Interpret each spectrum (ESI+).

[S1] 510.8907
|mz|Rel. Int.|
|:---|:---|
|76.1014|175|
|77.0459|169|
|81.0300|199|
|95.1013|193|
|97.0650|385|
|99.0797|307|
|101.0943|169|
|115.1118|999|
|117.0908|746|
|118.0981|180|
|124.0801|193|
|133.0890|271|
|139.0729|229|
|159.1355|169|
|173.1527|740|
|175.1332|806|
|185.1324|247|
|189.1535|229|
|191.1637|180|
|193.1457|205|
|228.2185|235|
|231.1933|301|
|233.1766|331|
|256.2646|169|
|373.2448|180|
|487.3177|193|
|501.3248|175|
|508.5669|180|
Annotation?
Fragments with one fitting formula: 118.0981 C4H12N3O+. Formula: undetermined. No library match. Observed at 8.1 min.

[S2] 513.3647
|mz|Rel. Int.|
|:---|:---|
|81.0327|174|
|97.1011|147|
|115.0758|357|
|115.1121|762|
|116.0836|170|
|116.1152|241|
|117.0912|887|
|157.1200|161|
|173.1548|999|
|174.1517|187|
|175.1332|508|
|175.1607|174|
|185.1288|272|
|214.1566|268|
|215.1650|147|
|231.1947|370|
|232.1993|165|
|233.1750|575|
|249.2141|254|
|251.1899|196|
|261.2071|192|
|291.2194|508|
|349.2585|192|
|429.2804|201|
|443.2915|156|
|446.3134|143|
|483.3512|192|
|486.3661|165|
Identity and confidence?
Losses from the precursor: CH2O to 483.3512. Fragments with one fitting formula: 97.1011 C7H13+. Formula: undetermined. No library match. Observed at 8.2 min.

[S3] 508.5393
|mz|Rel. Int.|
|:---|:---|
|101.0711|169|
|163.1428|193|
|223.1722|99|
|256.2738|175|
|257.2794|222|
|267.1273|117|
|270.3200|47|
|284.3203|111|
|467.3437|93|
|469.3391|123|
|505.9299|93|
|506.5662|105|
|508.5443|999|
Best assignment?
Fragments with one fitting formula: 163.1428 C7H19N2O2+, 101.0711 C4H9N2O+. Formula: undetermined. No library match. Observed at 8.4 min.

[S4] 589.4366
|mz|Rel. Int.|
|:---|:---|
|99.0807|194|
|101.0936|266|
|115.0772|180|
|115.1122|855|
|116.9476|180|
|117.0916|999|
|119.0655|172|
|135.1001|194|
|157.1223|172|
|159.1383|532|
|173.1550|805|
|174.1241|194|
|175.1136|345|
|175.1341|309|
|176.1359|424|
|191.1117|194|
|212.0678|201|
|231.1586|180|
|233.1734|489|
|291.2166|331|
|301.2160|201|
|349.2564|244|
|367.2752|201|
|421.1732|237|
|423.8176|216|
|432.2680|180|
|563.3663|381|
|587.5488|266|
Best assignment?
Fragments with one fitting formula: 135.1001 C6H15O3+, 115.0772 C6H11O2+. Formula: undetermined. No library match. Observed at 8.7 min.

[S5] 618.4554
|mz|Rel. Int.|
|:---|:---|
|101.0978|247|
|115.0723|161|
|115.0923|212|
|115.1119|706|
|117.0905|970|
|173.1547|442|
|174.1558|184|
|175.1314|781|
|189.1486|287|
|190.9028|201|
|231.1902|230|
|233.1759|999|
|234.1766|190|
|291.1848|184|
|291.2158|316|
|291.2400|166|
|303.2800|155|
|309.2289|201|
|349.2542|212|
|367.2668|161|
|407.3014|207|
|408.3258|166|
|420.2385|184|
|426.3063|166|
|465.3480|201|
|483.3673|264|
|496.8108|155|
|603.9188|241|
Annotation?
Fragments with one fitting formula: 101.0978 C6H13O+. Formula: undetermined. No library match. Observed at 8.8 min.

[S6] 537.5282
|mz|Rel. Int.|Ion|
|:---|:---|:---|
|153.1663|128||
|254.2441|200||
|270.3133|133|C18H40N+|
|281.2939|244|C18H37N2+|
|282.2290|94||
|282.2794|999|C18H36NO+|
|283.2862|239||
|283.3207|150||
|284.2835|144||
|299.3044|638|C18H39N2O+|
|300.3565|89||
|301.3098|72||
|327.3289|105|C21H43O2+|
|365.1644|161||
|370.8107|161||
|421.2229|100||
|424.3349|100||
|475.1943|72||
|518.3773|144||
|535.5060|139||
|535.6857|44||
|537.5337|943|C34H69N2O2+ (precursor)|
Best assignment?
[M+H]+ of C34H68N2O2; a weak lead is N-[2-(hexadecanoylamino)ethyl]hexadecanamide, CCCCCCCCCCCCCCCC(=O)NCCNC(=O)CCCCCCCCCCCCCCC or something close to it. Class: Fatty Acyls. A better scan would help confirm this. Confidence 0.59. Observed at 8.9 min.
Structure candidates for C34H68N2O2 [M+H]+, most likely first: N-[2-(hexadecanoylamino)ethyl]hexadecanamide, CCCCCCCCCCCCCCCC(=O)NCCNC(=O)CCCCCCCCCCCCCCC, p=0.59 | other, p=0.41

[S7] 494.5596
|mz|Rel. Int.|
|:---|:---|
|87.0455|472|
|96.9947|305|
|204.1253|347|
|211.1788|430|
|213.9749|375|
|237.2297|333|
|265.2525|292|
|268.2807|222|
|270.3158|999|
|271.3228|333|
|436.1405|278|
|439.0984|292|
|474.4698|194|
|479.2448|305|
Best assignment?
Ion formula probably C34H72N+. A better scan would help confirm this. Observed at 9.2 min.

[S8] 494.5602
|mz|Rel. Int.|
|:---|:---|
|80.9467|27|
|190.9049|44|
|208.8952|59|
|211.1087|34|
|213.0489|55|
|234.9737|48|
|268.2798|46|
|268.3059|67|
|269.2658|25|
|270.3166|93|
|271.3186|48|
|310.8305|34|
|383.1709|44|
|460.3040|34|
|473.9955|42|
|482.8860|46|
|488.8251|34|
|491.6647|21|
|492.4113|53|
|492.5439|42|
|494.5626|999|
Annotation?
Ion formula probably C34H72N+. A better scan would help confirm this. Observed at 9.7 min.

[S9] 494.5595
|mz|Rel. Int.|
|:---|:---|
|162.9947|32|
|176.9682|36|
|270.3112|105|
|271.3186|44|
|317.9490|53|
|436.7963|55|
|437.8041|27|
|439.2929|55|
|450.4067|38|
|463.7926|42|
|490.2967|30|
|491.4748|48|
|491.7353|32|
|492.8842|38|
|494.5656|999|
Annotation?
Ion formula probably C34H72N+. A better scan would help confirm this. Observed at 9.8 min.

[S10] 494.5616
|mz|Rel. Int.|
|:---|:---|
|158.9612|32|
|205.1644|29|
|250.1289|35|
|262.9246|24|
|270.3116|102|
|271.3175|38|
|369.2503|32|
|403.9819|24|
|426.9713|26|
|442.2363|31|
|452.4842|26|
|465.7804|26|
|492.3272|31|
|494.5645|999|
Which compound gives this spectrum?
Ion formula probably C34H72N+. A better scan would help confirm this. Observed at 9.8 min.

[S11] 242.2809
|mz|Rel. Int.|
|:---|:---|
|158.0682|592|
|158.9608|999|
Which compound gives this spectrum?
Ion formula probably C16H36N+. A better scan would help confirm this. Observed at 9.9 min.

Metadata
Species: Homo sapiens
Acquired on: maXis
Material: skin swab, lower back
Method: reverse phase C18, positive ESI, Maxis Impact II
Clinical group: healthy
Time: Week 3
Dataset: Lululemon clothes study
Keywords: clothes, beauty
Repository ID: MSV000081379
